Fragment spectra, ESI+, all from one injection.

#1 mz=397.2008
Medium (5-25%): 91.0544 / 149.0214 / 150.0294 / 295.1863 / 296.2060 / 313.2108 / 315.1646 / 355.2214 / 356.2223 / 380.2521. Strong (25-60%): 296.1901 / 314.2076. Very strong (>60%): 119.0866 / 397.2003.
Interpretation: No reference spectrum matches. No confident formula. By mass alone: 150.0294 C6H4N3O2+, 119.0866 C9H11+, 91.0544 C7H7+. tR 2.2 min.

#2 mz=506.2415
Weak (<5%): 117.0105 / 175.0166 / 215.1459 / 223.0559 / 241.0625 / 279.1149 / 335.1743 / 347.0694. Medium (5-25%): 147.0206 [C5H8O3P+] / 506.2395 [precursor]. Strong (25-60%): 321.0290 [C11H15O7P2+] / 433.1529 [C19H31O7P2+]. Very strong (>60%): 377.0899 [C15H23O7P2+] / 489.2138.
Interpretation: C23H42NO7P2+; most likely C23H38O7P2 as [M+NH4]+. No structure assigned. Confidence 0.81. tR 2.3 min.
Possible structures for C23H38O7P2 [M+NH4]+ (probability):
  CC(C)(C)c1cc(C(C)(C)C)c(OP2OCC3(CO2)COP(=O)(O)OC3)c(C(C)(C)C)c1 (in silico): 0.18
  not listed: 0.82

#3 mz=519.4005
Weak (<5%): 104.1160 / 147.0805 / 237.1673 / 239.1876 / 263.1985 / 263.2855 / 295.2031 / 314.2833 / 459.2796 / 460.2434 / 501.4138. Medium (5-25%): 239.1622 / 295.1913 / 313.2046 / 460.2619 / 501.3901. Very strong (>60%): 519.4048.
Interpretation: Ion formula probably C30H56NaO5+. Another ion of the same compound would help confirm this. tR 2.3 min.

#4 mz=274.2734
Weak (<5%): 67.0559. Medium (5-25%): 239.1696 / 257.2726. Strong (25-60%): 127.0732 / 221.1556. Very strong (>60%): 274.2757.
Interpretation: Ion formula probably C16H36NO2+. tR 2.3 min.

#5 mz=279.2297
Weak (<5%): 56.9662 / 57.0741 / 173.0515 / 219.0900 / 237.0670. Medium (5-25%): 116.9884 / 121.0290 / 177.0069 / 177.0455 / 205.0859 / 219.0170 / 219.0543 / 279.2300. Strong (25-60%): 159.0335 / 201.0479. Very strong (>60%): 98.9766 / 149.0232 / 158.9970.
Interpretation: Ion formula probably C18H31O2+. May be an in-source fragment. Much of the strong signal is not assigned to this ion. tR 2.3 min.

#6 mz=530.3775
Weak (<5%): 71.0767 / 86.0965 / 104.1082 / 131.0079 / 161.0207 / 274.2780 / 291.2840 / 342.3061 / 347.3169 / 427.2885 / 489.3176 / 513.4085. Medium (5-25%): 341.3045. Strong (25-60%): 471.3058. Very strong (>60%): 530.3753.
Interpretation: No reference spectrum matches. No confident formula. Precursor loses C3H9N to 471.3058. By mass alone: 104.1082 C5H14NO+. tR 2.3 min.

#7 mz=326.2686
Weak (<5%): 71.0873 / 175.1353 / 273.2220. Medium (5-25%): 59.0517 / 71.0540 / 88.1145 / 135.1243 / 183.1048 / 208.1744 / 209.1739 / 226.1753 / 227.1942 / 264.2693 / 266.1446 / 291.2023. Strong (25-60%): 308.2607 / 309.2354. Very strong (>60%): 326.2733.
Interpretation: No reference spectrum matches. No confident formula. Precursor loses H2O to 308.2607. tR 2.3 min.

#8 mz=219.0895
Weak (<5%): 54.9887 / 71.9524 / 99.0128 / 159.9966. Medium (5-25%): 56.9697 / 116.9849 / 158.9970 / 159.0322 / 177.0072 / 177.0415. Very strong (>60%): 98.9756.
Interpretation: Likely metal adduct ion. Confidence 0.71. tR 2.4 min.

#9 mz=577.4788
Weak (<5%): 165.1305 / 185.1157 / 279.2353 / 321.2138 / 357.3484 / 412.1729 / 435.3496 [C27H47O4+] / 449.2433 / 532.2572 / 532.2794 / 546.3467 / 575.6182. Medium (5-25%): 375.3628 [C26H47O+] / 391.3585 [C26H47O2+] / 521.2571 / 541.4583. Strong (25-60%): 559.4695 [C36H63O4+]. Very strong (>60%): 577.4832 [precursor].
Interpretation: Ion formula probably C36H65O5+. Confidence 0.56. tR 2.4 min.

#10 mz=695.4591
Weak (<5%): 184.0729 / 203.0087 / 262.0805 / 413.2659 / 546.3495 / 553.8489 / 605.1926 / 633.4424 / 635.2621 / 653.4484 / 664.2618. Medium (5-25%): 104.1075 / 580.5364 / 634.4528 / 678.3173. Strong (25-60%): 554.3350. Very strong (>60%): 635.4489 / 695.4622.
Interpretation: Ion formula probably C37H69NaO8P+. The call may need more than this one scan. tR 2.5 min.

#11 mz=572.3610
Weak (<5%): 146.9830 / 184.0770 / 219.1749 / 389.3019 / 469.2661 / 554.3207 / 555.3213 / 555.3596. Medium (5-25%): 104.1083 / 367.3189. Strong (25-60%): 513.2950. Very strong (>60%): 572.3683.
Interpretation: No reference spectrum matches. Ranked ion formulas (unconfirmed): C26H54NO12+ 0.34. By mass alone: 104.1083 C5H14NO+. Commonly read as 104.1083 (choline), though other structures fit. tR 2.5 min.

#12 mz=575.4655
Weak (<5%): 95.0887 / 147.1274 / 277.2146 / 277.2342 / 295.2409 [C22H31+] / 321.2621 [C17H37O5+] / 417.3651 / 479.3398 / 515.2985 / 521.4368 [C36H57O2+]. Medium (5-25%): 389.3359 / 403.3612 / 461.3585 / 461.3810 [C33H49O+] / 515.3365 / 539.4374. Strong (25-60%): 557.4547 [C36H61O4+]. Very strong (>60%): 575.4702 [precursor].
Interpretation: Ion formula probably C36H63O5+. A better scan would help confirm this. Confidence 0.78. tR 2.5 min.

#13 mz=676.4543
Weak (<5%): 86.0997 / 125.0042 / 263.1332 / 534.7605 / 616.4340 [C33H63NO7P+] / 617.4991 / 674.2816. Strong (25-60%): 184.0732 [C5H15NO4P+]. Very strong (>60%): 676.4553 [precursor].
Interpretation: Ion formula probably C35H67NO9P+. tR 2.6 min.

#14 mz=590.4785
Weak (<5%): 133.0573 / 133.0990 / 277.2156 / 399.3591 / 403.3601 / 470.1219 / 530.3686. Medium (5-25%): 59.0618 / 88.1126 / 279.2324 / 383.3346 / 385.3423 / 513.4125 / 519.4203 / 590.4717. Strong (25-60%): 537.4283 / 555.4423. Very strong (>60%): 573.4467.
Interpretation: Ion formula C36H64NO5+; adduct and structure open. A better scan would help confirm this. tR 2.6 min.

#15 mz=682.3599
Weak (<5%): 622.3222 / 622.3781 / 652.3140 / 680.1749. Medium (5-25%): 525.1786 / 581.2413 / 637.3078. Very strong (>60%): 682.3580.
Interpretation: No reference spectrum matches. Ranked ion formulas (unconfirmed): C31H56NO15+ 0.15. Precursor loses C2H7N to 637.3078. tR 2.7 min.

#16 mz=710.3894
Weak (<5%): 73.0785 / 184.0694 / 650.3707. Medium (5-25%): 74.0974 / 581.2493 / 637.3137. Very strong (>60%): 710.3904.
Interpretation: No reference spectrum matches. No confident formula. Precursor loses C2H4O2 to 650.3707. By mass alone: 74.0974 C4H12N+. tR 2.7 min.

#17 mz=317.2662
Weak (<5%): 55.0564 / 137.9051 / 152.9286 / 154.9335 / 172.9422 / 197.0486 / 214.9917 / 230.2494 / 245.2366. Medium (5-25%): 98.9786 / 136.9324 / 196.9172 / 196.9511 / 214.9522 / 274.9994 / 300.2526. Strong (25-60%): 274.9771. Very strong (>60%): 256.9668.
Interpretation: C18H37O4+; most likely C18H36O4 as [M+H]+. No structure assigned. Much of the strong signal is not assigned to this ion. tR 2.9 min.

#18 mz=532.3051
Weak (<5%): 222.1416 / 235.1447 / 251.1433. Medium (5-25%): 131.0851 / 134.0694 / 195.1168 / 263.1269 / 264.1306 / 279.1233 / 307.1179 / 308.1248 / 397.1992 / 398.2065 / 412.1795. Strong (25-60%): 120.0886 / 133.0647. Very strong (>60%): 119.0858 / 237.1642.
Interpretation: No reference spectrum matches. No confident formula. By mass alone: 131.0851 C10H11+, 119.0858 C9H11+. tR 2.9 min.

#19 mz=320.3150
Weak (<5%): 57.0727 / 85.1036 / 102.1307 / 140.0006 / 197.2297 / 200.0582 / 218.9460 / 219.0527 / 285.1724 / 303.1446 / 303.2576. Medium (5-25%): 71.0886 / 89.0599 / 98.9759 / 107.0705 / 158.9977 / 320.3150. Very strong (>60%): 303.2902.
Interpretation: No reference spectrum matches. No confident formula. Precursor loses NH3 to 303.2902. By mass alone: 107.0705 C4H11O3+, 89.0599 C4H9O2+. tR 3.0 min.

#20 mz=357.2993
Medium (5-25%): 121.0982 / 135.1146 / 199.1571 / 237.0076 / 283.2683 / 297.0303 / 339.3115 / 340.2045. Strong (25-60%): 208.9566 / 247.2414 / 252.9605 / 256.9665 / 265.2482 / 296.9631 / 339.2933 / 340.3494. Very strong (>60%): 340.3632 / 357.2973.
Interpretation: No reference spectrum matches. No confident formula. tR 3.0 min.

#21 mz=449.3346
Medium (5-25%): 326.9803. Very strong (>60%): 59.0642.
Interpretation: Ion formula probably C26H45N2O4+. Another ion of the same compound would help confirm this. tR 3.1 min.

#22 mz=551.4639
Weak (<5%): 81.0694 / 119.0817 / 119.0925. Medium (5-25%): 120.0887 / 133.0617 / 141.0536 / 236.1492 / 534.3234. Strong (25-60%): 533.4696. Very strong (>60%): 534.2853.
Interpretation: Ion formula probably C34H63O5+. A better scan would help confirm this. Much of the strong signal is not assigned to this ion. tR 3.1 min.

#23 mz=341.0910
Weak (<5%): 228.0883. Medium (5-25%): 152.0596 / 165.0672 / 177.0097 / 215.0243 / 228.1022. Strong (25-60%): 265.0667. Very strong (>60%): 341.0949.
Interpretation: C19H18O4P+; most likely C19H17O4P as [M+H]+. No structure assigned. tR 3.1 min.

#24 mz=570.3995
Weak (<5%): 133.0885 / 419.3492 / 473.3596 / 553.3767. Medium (5-25%): 401.3376 / 442.3372 / 443.3522 [C29H47O3+] / 517.3522 [C31H49O6+] / 553.3622 / 570.4012 [precursor]. Very strong (>60%): 377.3413 [C25H45O2+].
Interpretation: Tentatively CCCCCCCCCCCCCCCCCCCc1cc(O)cc(OC2OC(C(=O)O)C(O)C(O)C2O)c1 or a related isomer (C31H52O8, [M+NH4]+). Confidence 0.70. tR 3.1 min.
Possible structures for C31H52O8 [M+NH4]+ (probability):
  CCCCCCCCCCCCCCCCCCCc1cc(O)cc(OC2OC(C(=O)O)C(O)C(O)C2O)c1: 0.70
  not listed: 0.30

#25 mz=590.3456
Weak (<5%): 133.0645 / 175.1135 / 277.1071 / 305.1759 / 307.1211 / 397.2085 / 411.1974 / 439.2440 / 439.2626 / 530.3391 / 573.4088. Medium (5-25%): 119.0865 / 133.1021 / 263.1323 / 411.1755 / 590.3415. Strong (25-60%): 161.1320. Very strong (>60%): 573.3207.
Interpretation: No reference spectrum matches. Ranked ion formulas (unconfirmed): C28H52N3O8S+ 0.52. If right, neutral C28H48N2O8S, [M+NH4]+. If C28H52N3O8S+: peaks explained: 573.3207 C28H49N2O8S+, 307.1211 C13H23O6S+, 305.1759 C18H25O4+, 263.1323 C12H23O4S+, 161.1320 C12H17+, 133.1021 C10H13+, 119.0865 C9H11+. Precursor loses NH3 to 573.3207. tR 3.2 min.

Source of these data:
Organism or sample type: Homo sapiens
Material: plasma
Clinical group: metabolic syndrome
Time: visit 4
Study: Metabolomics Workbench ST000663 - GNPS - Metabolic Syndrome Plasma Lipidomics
